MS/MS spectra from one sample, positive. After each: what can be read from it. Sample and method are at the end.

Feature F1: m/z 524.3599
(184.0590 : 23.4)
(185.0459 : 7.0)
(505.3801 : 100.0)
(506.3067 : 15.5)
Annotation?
Best ion formula, uncertain: C26H53NO7P+. The selected precursor is its M+2 isotope peak. Observed at 457 s.

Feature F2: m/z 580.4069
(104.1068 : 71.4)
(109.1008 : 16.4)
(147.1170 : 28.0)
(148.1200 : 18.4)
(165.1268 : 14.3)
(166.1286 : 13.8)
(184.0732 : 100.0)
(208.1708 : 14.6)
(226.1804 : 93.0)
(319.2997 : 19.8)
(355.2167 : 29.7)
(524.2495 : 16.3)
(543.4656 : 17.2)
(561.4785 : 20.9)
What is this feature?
Best ion formula, uncertain: C28H59N3O7P+. A better scan would help confirm this. Observed at 458 s.
Annotated peaks: m/z 319.2997 C22H39O+; m/z 226.1804 C13H24NO2+; m/z 184.0732 C5H15NO4P+; m/z 165.1268 C11H17O+; m/z 147.1170 C11H15+; m/z 109.1008 C8H13+; m/z 104.1068 C5H14NO+

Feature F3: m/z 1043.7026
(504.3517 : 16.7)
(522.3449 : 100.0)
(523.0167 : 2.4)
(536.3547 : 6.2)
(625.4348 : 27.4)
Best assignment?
Best ion formula, uncertain: C52H105N2O14P2+. A better scan would help confirm this. Much of the strong signal is not assigned to this ion. Observed at 460 s.

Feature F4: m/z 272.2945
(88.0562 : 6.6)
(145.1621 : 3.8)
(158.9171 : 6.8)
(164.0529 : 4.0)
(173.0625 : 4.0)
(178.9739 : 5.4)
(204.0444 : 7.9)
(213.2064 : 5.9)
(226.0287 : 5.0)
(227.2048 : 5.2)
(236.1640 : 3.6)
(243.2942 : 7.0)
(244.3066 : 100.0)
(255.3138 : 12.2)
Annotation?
Best ion formula, uncertain: C17H38NO+. A better scan would help confirm this. Much of the strong signal is not assigned to this ion. Observed at 469 s.

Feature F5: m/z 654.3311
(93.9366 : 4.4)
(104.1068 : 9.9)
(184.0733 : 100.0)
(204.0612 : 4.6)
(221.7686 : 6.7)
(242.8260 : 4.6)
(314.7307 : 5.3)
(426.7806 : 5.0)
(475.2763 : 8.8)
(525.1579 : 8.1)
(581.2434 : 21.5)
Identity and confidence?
Fragments with one fitting formula: 104.1068 C5H14NO+. Formula candidates: C42H44N3O4+ (score 0.09, explains 56%). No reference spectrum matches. Observed at 471 s.

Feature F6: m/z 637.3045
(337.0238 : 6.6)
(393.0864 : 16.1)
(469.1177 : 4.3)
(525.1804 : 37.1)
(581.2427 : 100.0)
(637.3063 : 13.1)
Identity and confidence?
Mass differences fit C4H8 to 581.2427. Formula candidates: C29H49O15+ (score 0.86, explains 93%). Top candidate: [M+H]+ of C29H48O15. If C29H49O15+: assigned ions: 581.2427 C25H41O15+, 525.1804 C21H33O15+, 469.1177 C17H25O15+, 393.0864 C11H21O15+, 337.0238 C7H13O15+. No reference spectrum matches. Observed at 478 s.

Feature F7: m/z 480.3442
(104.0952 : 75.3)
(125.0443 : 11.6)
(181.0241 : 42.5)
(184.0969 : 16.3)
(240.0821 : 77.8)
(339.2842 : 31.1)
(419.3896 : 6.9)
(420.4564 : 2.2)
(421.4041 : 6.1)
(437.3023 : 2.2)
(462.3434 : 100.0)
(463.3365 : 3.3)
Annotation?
The ion is C24H51NO6P+. A better scan would help confirm this. Much of the strong signal is not assigned to this ion. Observed at 481 s.

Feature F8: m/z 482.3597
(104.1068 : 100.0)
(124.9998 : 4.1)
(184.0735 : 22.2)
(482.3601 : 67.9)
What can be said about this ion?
Likely the lipid LPC O-16:0 (C24H52NO6P, [M+H]+). Observed at 486 s.
Annotated peaks: m/z 482.3601 C24H53NO6P+ precursor; m/z 184.0735 C5H15NO4P+; m/z 124.9998 C2H6O4P+; m/z 104.1068 C5H14NO+

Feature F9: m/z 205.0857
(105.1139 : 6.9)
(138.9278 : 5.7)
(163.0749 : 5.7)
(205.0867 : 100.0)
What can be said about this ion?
The ion is C12H13O3+. A better scan would help confirm this. Observed at 486 s.

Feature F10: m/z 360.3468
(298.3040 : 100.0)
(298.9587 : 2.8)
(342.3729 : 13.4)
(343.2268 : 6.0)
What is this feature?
The ion is C21H46NO3+. A better scan would help confirm this. Much of the strong signal is not assigned to this ion. Observed at 489 s.

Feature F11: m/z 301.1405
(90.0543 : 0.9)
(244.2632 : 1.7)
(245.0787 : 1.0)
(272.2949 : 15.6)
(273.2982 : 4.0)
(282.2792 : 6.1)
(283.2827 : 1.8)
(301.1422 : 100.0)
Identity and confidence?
Best ion formula, uncertain: C16H22NaO4+. Another ion of the same compound would help confirm this. Observed at 490 s.

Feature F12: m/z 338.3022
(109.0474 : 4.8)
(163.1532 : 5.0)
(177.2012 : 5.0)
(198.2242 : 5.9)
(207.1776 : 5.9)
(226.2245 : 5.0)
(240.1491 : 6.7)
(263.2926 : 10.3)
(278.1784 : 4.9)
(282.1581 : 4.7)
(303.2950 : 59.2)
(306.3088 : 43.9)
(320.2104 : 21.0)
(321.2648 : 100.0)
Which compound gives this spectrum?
Best ion formula, uncertain: C19H41NNaO2+. Another ion of the same compound would help confirm this. Observed at 501 s.

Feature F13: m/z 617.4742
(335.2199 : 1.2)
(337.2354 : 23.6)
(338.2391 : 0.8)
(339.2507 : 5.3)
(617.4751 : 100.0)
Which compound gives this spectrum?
Best ion formula, uncertain: C36H66NaO6+. Observed at 505 s.
Annotated peaks: m/z 617.4751 C36H66NaO6+ precursor; m/z 339.2507 C18H36NaO4+; m/z 337.2354 C18H34NaO4+; m/z 335.2199 C18H32NaO4+

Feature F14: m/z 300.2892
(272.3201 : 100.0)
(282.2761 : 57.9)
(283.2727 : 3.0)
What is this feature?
The ion is C18H38NO2+. Much of the strong signal is not assigned to this ion. Observed at 506 s.

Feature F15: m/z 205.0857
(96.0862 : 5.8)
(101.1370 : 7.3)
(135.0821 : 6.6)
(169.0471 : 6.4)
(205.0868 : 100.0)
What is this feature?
The ion is C12H13O3+. A better scan would help confirm this. Observed at 509 s.

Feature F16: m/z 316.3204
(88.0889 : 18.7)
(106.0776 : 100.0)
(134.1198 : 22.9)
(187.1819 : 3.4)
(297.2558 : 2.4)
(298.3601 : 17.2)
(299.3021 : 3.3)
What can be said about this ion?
The ion is C19H42NO2+. Observed at 521 s.

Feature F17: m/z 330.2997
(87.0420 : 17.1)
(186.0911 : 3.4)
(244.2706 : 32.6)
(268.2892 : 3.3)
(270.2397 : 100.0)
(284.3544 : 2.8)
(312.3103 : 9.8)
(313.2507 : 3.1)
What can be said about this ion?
Best ion formula, uncertain: C19H40NO3+. Much of the strong signal is not assigned to this ion. Observed at 521 s.

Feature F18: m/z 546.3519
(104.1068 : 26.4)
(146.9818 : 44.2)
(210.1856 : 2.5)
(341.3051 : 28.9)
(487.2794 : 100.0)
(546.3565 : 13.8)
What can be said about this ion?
Tentatively the lipid LPC 18:0 (C26H54NO7P, [M+Na]+). Observed at 525 s.
Annotated peaks: m/z 546.3565 C26H54NNaO7P+ precursor; m/z 487.2794 C23H45NaO7P+ (C3H9N lost); m/z 341.3051 C21H41O3+; m/z 146.9818 C2H5NaO4P+; m/z 104.1068 C5H14NO+

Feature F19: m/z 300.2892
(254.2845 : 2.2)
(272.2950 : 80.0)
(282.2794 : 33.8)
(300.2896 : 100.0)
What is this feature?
C18H38NO2+; most likely C18H37NO2 as [M+H]+. No structure assigned. Observed at 531 s.
Annotated peaks: m/z 300.2896 C18H38NO2+ precursor; m/z 282.2794 C18H36NO+ (H2O lost); m/z 272.2950 C17H38NO+ (CO lost)

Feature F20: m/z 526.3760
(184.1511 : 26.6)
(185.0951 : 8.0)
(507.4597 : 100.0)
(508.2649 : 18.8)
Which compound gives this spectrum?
The ion is C26H55NO7P+. The selected precursor is its M+2 isotope peak. Observed at 537 s.

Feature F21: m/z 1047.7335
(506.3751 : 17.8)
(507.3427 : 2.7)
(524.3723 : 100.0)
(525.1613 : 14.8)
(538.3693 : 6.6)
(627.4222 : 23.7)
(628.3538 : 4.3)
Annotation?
The ion is C52H109N2O14P2+. A better scan would help confirm this. Much of the strong signal is not assigned to this ion. Observed at 537 s.

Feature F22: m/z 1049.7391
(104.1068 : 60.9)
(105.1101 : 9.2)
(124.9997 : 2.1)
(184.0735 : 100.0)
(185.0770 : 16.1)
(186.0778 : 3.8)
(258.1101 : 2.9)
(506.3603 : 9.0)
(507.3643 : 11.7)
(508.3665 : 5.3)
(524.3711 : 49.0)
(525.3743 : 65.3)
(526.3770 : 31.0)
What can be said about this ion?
Best ion formula, uncertain: C52H109N2O14P2+. The selected precursor is its M+2 isotope peak. Observed at 542 s.

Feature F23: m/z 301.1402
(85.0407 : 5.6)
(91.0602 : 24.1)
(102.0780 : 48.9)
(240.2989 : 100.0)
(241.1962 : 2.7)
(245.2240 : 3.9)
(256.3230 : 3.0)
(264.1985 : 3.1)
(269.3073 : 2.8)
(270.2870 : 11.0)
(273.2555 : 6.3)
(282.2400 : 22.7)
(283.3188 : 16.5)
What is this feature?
Best ion formula, uncertain: C16H22NaO4+. A better scan would help confirm this. Much of the strong signal is not assigned to this ion. Observed at 547 s.

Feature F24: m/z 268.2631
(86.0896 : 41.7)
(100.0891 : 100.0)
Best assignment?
Best ion formula, uncertain: C17H34NO+. A better scan would help confirm this. Observed at 558 s.

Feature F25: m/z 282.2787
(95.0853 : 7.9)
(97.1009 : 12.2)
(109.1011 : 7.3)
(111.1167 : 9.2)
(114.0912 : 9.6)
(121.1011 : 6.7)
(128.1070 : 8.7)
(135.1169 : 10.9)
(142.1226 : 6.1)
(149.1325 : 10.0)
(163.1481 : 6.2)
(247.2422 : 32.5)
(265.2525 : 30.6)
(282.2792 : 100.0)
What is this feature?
Tentatively the lipid FA 18:1 amide (C18H35NO, [M+H]+). Observed at 569 s.
Annotated peaks: m/z 282.2792 C18H36NO+ precursor; m/z 265.2525 C18H33O+ (NH3 lost); m/z 247.2422 C18H31+ (H2O + NH3 lost); m/z 149.1325 C11H17+; m/z 142.1226 C8H16NO+; m/z 135.1169 C10H15+; m/z 128.1070 C7H14NO+; m/z 121.1011 C9H13+; m/z 114.0912 C6H12NO+; m/z 111.1167 C8H15+; m/z 109.1011 C8H13+; m/z 97.1009 C7H13+; m/z 95.0853 C7H11+

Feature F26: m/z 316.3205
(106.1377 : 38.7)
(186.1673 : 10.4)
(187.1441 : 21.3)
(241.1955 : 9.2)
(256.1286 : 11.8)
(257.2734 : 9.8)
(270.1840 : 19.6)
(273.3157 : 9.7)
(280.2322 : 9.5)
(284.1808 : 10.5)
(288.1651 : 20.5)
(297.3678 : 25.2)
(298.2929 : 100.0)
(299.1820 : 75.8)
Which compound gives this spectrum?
Best ion formula, uncertain: C19H42NO2+. Much of the strong signal is not assigned to this ion. Observed at 576 s.

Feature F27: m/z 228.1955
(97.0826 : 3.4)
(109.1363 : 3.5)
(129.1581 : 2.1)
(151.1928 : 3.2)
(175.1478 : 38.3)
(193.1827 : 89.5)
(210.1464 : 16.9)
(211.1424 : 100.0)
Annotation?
Best ion formula, uncertain: C13H26NO2+. Observed at 582 s.
Annotated peaks: m/z 175.1478 C13H19+ (2 H2O + NH3 lost)

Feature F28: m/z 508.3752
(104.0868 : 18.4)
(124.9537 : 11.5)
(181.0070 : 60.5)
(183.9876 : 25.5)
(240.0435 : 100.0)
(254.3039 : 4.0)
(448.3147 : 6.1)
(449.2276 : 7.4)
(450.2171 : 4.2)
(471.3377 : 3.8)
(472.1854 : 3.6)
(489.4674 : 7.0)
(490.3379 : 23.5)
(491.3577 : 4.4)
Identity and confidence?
Best ion formula, uncertain: C26H55NO6P+. Observed at 584 s.

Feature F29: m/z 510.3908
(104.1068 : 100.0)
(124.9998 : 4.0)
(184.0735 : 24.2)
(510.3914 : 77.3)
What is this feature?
Likely the lipid LPC O-18:0 (C26H56NO6P, [M+H]+). Observed at 589 s.
Annotated peaks: m/z 510.3914 C26H57NO6P+ precursor; m/z 184.0735 C5H15NO4P+; m/z 104.1068 C5H14NO+

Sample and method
Source: Homo sapiens
Study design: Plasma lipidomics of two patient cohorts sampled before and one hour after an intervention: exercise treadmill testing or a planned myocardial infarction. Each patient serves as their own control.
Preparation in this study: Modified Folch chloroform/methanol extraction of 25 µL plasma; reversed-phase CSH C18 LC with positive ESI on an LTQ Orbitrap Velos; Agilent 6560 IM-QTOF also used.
Extract: modified Folch chloroform/methanol
Material: plasma
Method: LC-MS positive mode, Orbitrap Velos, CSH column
Data set: From prevention to disease perturbations: A multi-omic assessment of exercise and myocardial infarctions
